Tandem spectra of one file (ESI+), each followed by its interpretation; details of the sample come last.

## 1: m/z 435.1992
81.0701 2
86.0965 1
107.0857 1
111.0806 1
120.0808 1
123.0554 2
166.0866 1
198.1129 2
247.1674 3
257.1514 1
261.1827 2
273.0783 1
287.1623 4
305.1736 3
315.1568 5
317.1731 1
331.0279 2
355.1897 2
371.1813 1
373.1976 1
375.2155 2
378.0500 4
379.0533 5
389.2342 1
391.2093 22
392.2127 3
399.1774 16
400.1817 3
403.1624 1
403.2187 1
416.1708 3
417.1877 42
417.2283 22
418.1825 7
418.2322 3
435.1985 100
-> Ion C21H32NaO8+, likely [M+Na]+ of C21H32O8; structure open. Observed at 246 s.
Fragment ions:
- 435.1985 precursor
- 417.1877 C21H30NaO7+ loss of H2O
- 391.2093 C20H32NaO6+ loss of CO2
- 315.1568 C17H24NaO4+
- 287.1623 C16H24NaO3+
- 261.1827 C15H26NaO2+
- 247.1674 C14H24NaO2+

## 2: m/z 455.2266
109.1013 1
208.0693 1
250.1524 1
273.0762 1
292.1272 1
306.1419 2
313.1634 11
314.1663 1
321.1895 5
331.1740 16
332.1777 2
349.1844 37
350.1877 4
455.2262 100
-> [M+Na]+ of C22H32N4O5; a weak lead is CC(C)CC1NC(=O)C(C)N(C)C(=O)CNC(=O)C(C(O)c2ccccc2)N(C)C1=O or something close to it. Observed at 248 s.
Fragment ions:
- 455.2262 precursor
- 349.1844 C15H26N4NaO4+
- 331.1740 C15H24N4NaO3+
- 321.1895 C14H26N4NaO3+
- 313.1634 C15H22N4NaO2+
- 306.1419 C13H21N3NaO4+
Candidates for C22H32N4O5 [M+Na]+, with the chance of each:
- CC(C)CC1NC(=O)C(C)N(C)C(=O)CNC(=O)C(C(O)c2ccccc2)N(C)C1=O: 0.52
- something else: 0.48

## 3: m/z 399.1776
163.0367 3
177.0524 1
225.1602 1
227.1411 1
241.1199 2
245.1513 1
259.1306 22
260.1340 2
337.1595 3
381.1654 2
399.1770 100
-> Ion C21H28NaO6+, likely [M+Na]+ of C21H28O6; structure open. Observed at 255 s.
Fragment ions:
- 399.1770 precursor
- 259.1306 C14H20NaO3+
- 245.1513 C14H22NaO2+
- 241.1199 C14H18NaO2+
- 163.0367 C7H8NaO3+
Candidates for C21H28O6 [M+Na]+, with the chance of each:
- Talarolutin C, CC1CC(=O)C2=C(O1)OC1(C)CCC3(O)C(C)(C)C4OC4C(=O)C3(C)C1C2: 0.13
- CC1CC2=C(CC3C(C)(CCC4(O)C(C)(C)C5OC5C(=O)C34C)O2)C(=O)O1: 0.05
- something else: 0.82

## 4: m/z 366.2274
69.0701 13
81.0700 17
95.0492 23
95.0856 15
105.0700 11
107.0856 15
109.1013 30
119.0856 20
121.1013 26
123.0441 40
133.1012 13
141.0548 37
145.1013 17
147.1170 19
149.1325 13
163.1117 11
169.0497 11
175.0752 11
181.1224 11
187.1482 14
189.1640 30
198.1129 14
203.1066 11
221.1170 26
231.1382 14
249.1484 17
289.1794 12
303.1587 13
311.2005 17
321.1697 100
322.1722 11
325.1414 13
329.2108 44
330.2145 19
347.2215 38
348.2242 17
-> Ion C20H32NO5+, likely [M+NH4]+ of C20H28O5; structure open. Observed at 249 s.
Fragment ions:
- 321.1697 C18H25O5+ loss of C2H7N
- 303.1587 C18H23O4+ loss of C2H9NO
- 289.1794 C18H25O3+ loss of C2H7NO2
- 249.1484 C15H21O3+
- 231.1382 C15H19O2+
- 221.1170 C13H17O3+
- 203.1066 C13H15O2+
- 198.1129 C10H16NO3+
- 189.1640 C14H21+
- 187.1482 C14H19+
- 181.1224 C11H17O2+
- 175.0752 C11H11O2+
- 169.0497 C8H9O4+
- 163.1117 C11H15O+
- 149.1325 C11H17+
- 147.1170 C11H15+
- 145.1013 C11H13+
- 141.0548 C7H9O3+
- 133.1012 C10H13+
- 123.0441 C7H7O2+
- 119.0856 C9H11+
- 109.1013 C8H13+
- 107.0856 C8H11+
- 105.0700 C8H9+
- 95.0856 C7H11+
- 95.0492 C6H7O+
- 81.0700 C6H9+
- 69.0701 C5H9+

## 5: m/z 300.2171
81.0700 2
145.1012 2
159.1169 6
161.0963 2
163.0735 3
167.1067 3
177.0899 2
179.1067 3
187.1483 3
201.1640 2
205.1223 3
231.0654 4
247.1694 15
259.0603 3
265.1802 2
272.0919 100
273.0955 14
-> Tentative composition C16H30NO4+. Some main peaks are unassigned, so the spectrum may be mixed. Observed at 248 s.

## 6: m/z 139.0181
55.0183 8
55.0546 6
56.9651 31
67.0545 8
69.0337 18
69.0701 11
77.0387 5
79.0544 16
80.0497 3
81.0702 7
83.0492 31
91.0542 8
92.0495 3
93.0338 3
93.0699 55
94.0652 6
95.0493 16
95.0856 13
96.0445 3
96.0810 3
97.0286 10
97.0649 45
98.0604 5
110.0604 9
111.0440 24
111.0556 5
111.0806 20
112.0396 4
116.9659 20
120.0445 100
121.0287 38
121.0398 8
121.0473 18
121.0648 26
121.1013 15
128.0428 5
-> Likely calcium adduct ion: CaC4H7N2O+. A better scan would help confirm this. Observed at 247 s.

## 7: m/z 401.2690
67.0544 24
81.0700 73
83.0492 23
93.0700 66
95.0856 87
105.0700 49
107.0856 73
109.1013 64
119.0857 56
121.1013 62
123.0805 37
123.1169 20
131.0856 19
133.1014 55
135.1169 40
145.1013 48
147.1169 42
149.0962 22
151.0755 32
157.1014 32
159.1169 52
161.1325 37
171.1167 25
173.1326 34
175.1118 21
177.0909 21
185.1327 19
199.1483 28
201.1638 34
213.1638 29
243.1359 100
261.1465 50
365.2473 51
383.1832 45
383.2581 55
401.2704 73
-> Ion formula C25H37O4+; adduct and structure open. Observed at 252 s.
Fragment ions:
- 401.2704 precursor
- 383.2581 C25H35O3+ loss of H2O
- 365.2473 C25H33O2+ loss of 2 H2O
- 213.1638 C16H21+
- 201.1638 C15H21+
- 199.1483 C15H19+
- 185.1327 C14H17+
- 177.0909 C11H13O2+
- 175.1118 C12H15O+
- 173.1326 C13H17+
- 171.1167 C13H15+
- 161.1325 C12H17+
- 159.1169 C12H15+
- 157.1014 C12H13+
- 151.0755 C9H11O2+
- 149.0962 C10H13O+
- 147.1169 C11H15+
- 145.1013 C11H13+
- 135.1169 C10H15+
- 133.1014 C10H13+
- 131.0856 C10H11+
- 123.1169 C9H15+
- 123.0805 C8H11O+
- 119.0857 C9H11+
- 109.1013 C8H13+
- 107.0856 C8H11+
- 105.0700 C8H9+
- 95.0856 C7H11+
- 93.0700 C7H9+
- 83.0492 C5H7O+
- 81.0700 C6H9+
- 67.0544 C5H7+

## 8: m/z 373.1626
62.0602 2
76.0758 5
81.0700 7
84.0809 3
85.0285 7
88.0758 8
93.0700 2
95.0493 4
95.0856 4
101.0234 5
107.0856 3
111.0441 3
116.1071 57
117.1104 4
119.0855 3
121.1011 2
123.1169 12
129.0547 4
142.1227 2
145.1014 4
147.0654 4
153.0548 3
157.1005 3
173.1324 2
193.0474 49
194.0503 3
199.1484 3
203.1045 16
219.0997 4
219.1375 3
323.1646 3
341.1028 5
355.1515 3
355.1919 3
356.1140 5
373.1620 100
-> Ion C19H26NaO6+, likely [M+Na]+ of C19H26O6; structure open. Observed at 254 s.
Fragment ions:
- 373.1620 precursor
- 355.1515 C19H24NaO5+ loss of H2O
- 219.1375 C14H19O2+
- 219.0997 C11H16NaO3+
- 203.1045 C11H16NaO2+
- 199.1484 C15H19+
- 193.0474 C8H10NaO4+
- 173.1324 C13H17+
- 157.1005 C12H13+
- 153.0548 C8H9O3+
- 147.0654 C6H11O4+
- 145.1014 C11H13+
- 129.0547 C6H9O3+
- 123.1169 C9H15+
- 119.0855 C9H11+
- 111.0441 C6H7O2+
- 107.0856 C8H11+
- 101.0234 C4H5O3+
- 95.0856 C7H11+
- 95.0493 C6H7O+
- 93.0700 C7H9+
- 85.0285 C4H5O2+
- 81.0700 C6H9+

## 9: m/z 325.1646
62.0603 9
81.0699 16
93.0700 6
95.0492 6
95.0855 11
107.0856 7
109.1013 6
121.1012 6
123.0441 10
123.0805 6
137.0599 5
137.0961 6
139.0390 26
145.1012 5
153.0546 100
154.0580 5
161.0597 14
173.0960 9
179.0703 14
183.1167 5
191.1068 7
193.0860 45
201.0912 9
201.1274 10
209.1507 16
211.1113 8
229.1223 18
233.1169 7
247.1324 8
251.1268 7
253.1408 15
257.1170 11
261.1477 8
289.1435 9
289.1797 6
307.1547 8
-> Ion C17H25O6+, likely [M+H]+ of C17H24O6; structure open. Observed at 249 s.
Fragment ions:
- 307.1547 C17H23O5+ loss of H2O
- 289.1435 C17H21O4+ loss of 2 H2O
- 261.1477 C16H21O3+ loss of CH2O2 + H2O
- 257.1170 C16H17O3+ loss of CH8O3
- 247.1324 C15H19O3+ loss of C2H6O3
- 233.1169 C14H17O3+ loss of C3H8O3
- 229.1223 C15H17O2+ loss of C2H8O4
- 211.1113 C15H15O+
- 201.1274 C14H17O+
- 193.0860 C11H13O3+
- 191.1068 C12H15O2+
- 183.1167 C14H15+
- 179.0703 C10H11O3+
- 173.0960 C12H13O+
- 161.0597 C10H9O2+
- 153.0546 C8H9O3+
- 145.1012 C11H13+
- 139.0390 C7H7O3+
- 137.0961 C9H13O+
- 137.0599 C8H9O2+
- 123.0805 C8H11O+
- 123.0441 C7H7O2+
- 109.1013 C8H13+
- 107.0856 C8H11+
- 95.0855 C7H11+
- 95.0492 C6H7O+
- 93.0700 C7H9+
- 81.0699 C6H9+

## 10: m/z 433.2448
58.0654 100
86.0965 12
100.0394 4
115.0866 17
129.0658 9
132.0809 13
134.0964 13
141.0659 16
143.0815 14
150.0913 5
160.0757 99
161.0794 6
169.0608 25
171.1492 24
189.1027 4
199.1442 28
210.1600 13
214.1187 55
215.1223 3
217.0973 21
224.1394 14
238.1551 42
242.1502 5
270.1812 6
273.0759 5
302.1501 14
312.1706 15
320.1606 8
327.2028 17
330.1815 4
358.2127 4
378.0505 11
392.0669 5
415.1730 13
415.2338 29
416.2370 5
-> [M+H]+ of C22H32N4O5; a weak lead is CC(C)CC1NC(=O)C(C)N(C)C(=O)CNC(=O)C(C(O)c2ccccc2)N(C)C1=O or something close to it. Class: Carboxylic acids and derivatives. Observed at 249 s.
Fragment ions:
- 415.2338 C22H31N4O4+ loss of H2O
- 327.2028 C15H27N4O4+
- 320.1606 C16H22N3O4+
- 312.1706 C18H22N3O2+
- 302.1501 C16H20N3O3+
- 273.0759 C15H13O5+
- 270.1812 C13H24N3O3+
- 242.1502 C11H20N3O3+
- 238.1551 C12H20N3O2+
- 224.1394 C11H18N3O2+
- 217.0973 C12H13N2O2+
- 214.1187 C9H16N3O3+
- 210.1600 C11H20N3O+
- 199.1442 C10H19N2O2+
- 189.1027 C11H13N2O+
- 171.1492 C9H19N2O+
- 169.0608 C7H9N2O3+
- 160.0757 C10H10NO+
- 150.0913 C9H12NO+
- 143.0815 C6H11N2O2+
- 141.0659 C6H9N2O2+
- 134.0964 C9H12N+
- 132.0809 C9H10N+
- 129.0658 C5H9N2O2+
- 115.0866 C5H11N2O+
- 100.0394 C4H6NO2+
- 86.0965 C5H12N+
- 58.0654 C3H8N+
Candidates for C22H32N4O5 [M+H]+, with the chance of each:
- CC(C)CC1NC(=O)C(C)N(C)C(=O)CNC(=O)C(C(O)c2ccccc2)N(C)C1=O: 0.66
- something else: 0.34

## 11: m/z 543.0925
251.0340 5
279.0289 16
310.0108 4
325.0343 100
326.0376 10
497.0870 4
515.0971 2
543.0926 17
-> No confident match or formula. Observed at 250 s.

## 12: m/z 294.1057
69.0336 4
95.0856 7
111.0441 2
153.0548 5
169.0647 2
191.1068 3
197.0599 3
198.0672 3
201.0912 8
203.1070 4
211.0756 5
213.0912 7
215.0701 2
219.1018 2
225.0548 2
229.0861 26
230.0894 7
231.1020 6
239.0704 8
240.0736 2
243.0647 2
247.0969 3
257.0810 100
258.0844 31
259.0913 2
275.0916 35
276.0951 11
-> Ion C15H17O6+, likely [M+H]+ of C15H16O6; structure open. The selected precursor is its M+1 isotope peak. Observed at 251 s.

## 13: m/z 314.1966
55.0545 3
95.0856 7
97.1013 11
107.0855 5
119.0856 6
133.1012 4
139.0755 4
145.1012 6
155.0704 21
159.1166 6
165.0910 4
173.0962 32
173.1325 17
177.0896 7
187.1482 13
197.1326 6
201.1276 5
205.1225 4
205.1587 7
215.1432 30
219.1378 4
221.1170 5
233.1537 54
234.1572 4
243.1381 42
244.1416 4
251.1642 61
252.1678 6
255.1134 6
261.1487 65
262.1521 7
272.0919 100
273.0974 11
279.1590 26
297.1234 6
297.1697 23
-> Ion C16H28NO5+, likely [M+NH4]+ of C16H24O5; structure open. Observed at 256 s.
Fragment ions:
- 297.1697 C16H25O5+ loss of NH3
- 279.1590 C16H23O4+ loss of H2O + NH3
- 261.1487 C16H21O3+ loss of 2 H2O + NH3
- 251.1642 C15H23O3+ loss of CH5NO2
- 243.1381 C16H19O2+ loss of H9NO3
- 233.1537 C15H21O2+ loss of CH7NO3
- 221.1170 C13H17O3+ loss of C3H11NO2
- 215.1432 C15H19O+ loss of CH9NO4
- 205.1587 C14H21O+
- 205.1225 C13H17O2+
- 201.1276 C14H17O+
- 197.1326 C15H17+
- 187.1482 C14H19+
- 173.1325 C13H17+
- 165.0910 C10H13O2+
- 159.1166 C12H15+
- 155.0704 C8H11O3+
- 145.1012 C11H13+
- 133.1012 C10H13+
- 119.0856 C9H11+
- 107.0855 C8H11+
- 97.1013 C7H13+
- 95.0856 C7H11+

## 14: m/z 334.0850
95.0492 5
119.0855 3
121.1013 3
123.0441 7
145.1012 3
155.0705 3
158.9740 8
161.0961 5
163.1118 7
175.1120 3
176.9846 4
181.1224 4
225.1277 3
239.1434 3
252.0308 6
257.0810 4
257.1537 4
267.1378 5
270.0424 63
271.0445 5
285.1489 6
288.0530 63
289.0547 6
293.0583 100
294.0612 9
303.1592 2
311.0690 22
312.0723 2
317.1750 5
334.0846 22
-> Small ions: 163.1118 C11H15O+, 123.0441 C7H7O2+. Observed at 247 s.

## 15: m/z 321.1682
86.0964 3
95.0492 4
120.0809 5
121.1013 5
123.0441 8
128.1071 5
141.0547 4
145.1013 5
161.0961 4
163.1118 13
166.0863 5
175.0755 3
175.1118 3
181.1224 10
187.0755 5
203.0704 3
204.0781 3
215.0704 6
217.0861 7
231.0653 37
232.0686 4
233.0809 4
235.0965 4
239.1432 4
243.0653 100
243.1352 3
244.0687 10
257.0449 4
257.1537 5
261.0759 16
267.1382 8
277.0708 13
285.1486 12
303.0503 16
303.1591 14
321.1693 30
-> Reads as metal adduct ion. Observed at 252 s.

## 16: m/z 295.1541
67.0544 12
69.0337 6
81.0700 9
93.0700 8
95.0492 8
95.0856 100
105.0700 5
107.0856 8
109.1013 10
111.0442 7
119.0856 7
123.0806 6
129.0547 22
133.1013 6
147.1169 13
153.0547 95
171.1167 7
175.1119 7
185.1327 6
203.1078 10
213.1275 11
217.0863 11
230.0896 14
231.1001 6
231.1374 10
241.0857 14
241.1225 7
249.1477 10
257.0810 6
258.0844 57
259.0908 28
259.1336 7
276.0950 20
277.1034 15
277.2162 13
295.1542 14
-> Ion C16H23O5+, likely [M+H]+ of C16H22O5; structure open. Observed at 251 s.
Fragment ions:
- 295.1542 precursor
- 259.1336 C16H19O3+ loss of 2 H2O
- 249.1477 C15H21O3+ loss of CH2O2
- 241.1225 C16H17O2+ loss of 3 H2O
- 231.1374 C15H19O2+ loss of CH2O2 + H2O
- 217.0863 C13H13O3+ loss of C3H10O2
- 213.1275 C15H17O+ loss of CH6O4
- 203.1078 C13H15O2+ loss of C3H8O3
- 185.1327 C14H17+
- 175.1119 C12H15O+
- 171.1167 C13H15+
- 153.0547 C8H9O3+
- 147.1169 C11H15+
- 133.1013 C10H13+
- 129.0547 C6H9O3+
- 123.0806 C8H11O+
- 119.0856 C9H11+
- 111.0442 C6H7O2+
- 109.1013 C8H13+
- 107.0856 C8H11+
- 105.0700 C8H9+
- 95.0856 C7H11+
- 95.0492 C6H7O+
- 93.0700 C7H9+
- 81.0700 C6H9+
- 69.0337 C4H5O+
- 67.0544 C5H7+

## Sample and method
Source: Alternaria
MS platform: Q Exactive
Method: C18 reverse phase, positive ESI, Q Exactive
Time: 3 weeks
Material: fungal culture extract
Extract: ethyl acetate
Title: Chemical and Genetic Fungal Diversity
